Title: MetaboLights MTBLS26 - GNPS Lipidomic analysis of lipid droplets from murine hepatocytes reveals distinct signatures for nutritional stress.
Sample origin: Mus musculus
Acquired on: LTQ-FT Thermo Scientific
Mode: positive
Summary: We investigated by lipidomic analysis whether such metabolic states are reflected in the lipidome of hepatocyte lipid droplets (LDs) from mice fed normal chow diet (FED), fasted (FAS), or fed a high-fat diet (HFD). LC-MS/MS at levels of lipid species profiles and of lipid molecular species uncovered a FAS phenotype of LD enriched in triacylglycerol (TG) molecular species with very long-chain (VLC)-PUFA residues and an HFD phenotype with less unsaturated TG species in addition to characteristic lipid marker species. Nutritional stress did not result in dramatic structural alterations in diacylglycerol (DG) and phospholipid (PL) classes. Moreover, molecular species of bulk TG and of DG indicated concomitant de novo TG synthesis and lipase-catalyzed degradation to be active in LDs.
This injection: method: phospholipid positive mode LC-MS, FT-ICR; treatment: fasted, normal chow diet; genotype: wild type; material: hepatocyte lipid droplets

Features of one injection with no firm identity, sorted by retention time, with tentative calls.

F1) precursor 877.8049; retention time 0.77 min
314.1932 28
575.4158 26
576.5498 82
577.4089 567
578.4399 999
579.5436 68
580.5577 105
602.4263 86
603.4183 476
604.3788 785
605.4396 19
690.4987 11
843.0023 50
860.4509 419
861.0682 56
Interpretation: Best ion formula, uncertain: C55H106NO6+. What was isolated is the M+1 isotope of that ion.

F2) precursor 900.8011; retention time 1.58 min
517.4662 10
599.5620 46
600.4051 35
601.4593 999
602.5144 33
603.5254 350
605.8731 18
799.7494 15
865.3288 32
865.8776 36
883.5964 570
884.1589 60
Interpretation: Best ion formula, uncertain: C57H106NO6+. Some main peaks are unassigned, so the spectrum may be mixed.

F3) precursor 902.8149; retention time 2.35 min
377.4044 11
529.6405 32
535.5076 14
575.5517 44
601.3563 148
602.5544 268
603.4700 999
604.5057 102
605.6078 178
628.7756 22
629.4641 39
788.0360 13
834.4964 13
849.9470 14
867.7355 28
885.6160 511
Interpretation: Ion formula C57H108NO6+; adduct and structure open. Some main peaks are unassigned, so the spectrum may be mixed.

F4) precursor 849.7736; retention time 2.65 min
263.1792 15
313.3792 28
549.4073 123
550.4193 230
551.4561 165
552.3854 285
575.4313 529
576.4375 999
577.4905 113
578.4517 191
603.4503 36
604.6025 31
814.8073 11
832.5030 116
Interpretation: Best ion formula, uncertain: C53H102NO6+. What was isolated is the M+1 isotope of that ion.

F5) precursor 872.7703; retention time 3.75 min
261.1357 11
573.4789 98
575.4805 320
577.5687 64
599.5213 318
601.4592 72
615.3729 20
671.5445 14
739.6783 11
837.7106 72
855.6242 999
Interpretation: Best ion formula, uncertain: C55H102NO6+. Some main peaks are unassigned, so the spectrum may be mixed.

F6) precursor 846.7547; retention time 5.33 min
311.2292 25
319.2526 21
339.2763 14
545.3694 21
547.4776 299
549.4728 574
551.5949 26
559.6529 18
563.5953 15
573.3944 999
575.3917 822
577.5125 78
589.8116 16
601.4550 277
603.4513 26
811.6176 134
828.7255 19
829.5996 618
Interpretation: Best ion formula, uncertain: C53H100NO6+. Some main peaks are unassigned, so the spectrum may be mixed.

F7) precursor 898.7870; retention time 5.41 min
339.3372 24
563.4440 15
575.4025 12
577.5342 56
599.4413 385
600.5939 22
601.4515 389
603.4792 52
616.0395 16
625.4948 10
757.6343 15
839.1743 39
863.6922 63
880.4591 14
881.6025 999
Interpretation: Ion formula C57H104NO6+; adduct and structure open. A better scan would help confirm this. Some main peaks are unassigned, so the spectrum may be mixed.

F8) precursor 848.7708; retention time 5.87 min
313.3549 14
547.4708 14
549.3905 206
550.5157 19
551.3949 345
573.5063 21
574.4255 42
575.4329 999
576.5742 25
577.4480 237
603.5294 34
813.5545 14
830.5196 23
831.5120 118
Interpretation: Best ion formula, uncertain: C53H102NO6+. Some main peaks are unassigned, so the spectrum may be mixed.

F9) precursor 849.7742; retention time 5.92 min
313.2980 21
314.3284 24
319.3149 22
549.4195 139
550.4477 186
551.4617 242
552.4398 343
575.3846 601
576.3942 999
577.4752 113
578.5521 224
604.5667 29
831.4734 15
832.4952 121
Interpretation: Best ion formula, uncertain: C53H102NO6+. What was isolated is the M+1 isotope of that ion.

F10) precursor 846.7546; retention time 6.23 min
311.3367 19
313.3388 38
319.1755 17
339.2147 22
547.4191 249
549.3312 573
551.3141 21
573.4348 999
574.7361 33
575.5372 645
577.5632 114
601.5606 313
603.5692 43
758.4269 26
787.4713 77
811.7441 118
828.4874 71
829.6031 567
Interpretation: Best ion formula, uncertain: C53H100NO6+. Some main peaks are unassigned, so the spectrum may be mixed.

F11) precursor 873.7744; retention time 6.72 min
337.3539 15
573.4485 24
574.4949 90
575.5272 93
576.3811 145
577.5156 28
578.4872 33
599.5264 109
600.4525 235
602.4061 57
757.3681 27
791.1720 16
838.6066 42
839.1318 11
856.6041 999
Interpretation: Best ion formula, uncertain: C55H102NO6+. What was isolated is the M+1 isotope of that ion.

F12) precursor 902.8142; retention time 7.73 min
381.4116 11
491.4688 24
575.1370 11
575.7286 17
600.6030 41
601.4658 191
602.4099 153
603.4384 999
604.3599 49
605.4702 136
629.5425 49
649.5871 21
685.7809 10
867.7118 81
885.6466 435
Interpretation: Best ion formula, uncertain: C57H108NO6+. Some main peaks are unassigned, so the spectrum may be mixed.

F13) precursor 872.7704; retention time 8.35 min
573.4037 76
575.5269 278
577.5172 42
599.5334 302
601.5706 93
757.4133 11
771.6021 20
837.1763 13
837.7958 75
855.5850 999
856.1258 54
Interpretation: Best ion formula, uncertain: C55H102NO6+. Some main peaks are unassigned, so the spectrum may be mixed.

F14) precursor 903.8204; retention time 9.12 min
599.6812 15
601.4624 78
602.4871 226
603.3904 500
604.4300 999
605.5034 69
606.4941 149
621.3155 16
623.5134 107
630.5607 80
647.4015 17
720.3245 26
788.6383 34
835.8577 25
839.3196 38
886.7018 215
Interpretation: Best ion formula, uncertain: C57H108NO6+. What was isolated is the M+1 isotope of that ion.

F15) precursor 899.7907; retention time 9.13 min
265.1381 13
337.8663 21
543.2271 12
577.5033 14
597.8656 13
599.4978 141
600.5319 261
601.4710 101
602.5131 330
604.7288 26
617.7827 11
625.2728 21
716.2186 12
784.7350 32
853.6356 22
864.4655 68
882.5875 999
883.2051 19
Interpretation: Best ion formula, uncertain: C57H104NO6+. What was isolated is the M+1 isotope of that ion.

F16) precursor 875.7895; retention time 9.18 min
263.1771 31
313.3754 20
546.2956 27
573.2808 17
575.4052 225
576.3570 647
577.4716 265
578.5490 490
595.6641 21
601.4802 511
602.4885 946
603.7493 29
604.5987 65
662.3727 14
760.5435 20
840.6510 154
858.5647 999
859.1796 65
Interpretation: Best ion formula, uncertain: C55H104NO6+. What was isolated is the M+1 isotope of that ion.

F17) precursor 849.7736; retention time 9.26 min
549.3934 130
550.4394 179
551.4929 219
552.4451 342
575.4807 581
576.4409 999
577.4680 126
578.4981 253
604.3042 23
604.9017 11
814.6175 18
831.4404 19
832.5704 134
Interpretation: Best ion formula, uncertain: C53H102NO6+. What was isolated is the M+1 isotope of that ion.

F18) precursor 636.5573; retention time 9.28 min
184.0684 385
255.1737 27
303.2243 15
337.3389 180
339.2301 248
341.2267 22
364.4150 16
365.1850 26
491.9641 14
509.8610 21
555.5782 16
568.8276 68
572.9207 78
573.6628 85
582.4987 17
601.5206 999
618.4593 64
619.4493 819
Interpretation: Best ion formula, uncertain: C39H74NO5+. Some main peaks are unassigned, so the spectrum may be mixed.

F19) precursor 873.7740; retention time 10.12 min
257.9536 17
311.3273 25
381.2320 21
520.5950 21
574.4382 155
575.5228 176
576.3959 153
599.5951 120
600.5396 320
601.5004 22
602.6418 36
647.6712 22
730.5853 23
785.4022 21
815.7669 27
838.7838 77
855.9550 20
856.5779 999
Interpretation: Best ion formula, uncertain: C55H102NO6+. What was isolated is the M+1 isotope of that ion.

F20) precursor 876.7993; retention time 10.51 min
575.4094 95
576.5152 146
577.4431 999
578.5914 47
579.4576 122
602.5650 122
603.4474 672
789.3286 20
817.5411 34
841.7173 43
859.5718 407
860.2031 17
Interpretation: Best ion formula, uncertain: C55H106NO6+. A better scan would help confirm this. Some main peaks are unassigned, so the spectrum may be mixed.

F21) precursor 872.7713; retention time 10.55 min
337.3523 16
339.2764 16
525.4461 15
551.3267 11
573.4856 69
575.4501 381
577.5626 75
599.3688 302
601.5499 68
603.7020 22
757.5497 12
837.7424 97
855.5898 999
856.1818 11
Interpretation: Best ion formula, uncertain: C55H102NO6+. Some main peaks are unassigned, so the spectrum may be mixed.

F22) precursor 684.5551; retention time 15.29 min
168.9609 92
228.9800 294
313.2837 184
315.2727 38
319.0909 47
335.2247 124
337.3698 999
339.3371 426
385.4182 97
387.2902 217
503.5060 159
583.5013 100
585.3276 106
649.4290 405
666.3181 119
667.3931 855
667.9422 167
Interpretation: Best ion formula, uncertain: C43H74NO5+. A better scan would help confirm this. Some main peaks are unassigned, so the spectrum may be mixed.

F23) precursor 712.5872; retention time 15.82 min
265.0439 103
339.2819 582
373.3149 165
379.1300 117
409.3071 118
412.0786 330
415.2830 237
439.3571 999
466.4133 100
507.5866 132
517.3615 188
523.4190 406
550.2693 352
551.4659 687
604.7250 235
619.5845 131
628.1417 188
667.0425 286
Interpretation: Best ion formula, uncertain: C45H78NO5+. Confidence 0.55.
Peaks: 409.3071 C28H41O2+; 415.2830 C26H39O4+; 439.3571 C30H47O2+; 523.4190 C35H55O3+; 551.4659 C34H63O5+; 619.5845 C44H75O+ (loss of CH3NO4)

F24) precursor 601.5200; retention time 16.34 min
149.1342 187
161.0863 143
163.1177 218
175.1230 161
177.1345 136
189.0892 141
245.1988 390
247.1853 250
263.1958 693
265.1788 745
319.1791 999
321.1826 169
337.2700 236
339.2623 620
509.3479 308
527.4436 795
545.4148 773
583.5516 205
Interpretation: Best ion formula, uncertain: C39H69O4+. Some main peaks are unassigned, so the spectrum may be mixed.

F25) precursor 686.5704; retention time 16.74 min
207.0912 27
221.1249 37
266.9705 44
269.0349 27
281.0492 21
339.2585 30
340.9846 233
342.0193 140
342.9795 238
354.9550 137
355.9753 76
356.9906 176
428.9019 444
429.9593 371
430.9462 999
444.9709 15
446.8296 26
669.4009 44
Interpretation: Reads as inorganic or metal-containing ion. Confidence 0.65.
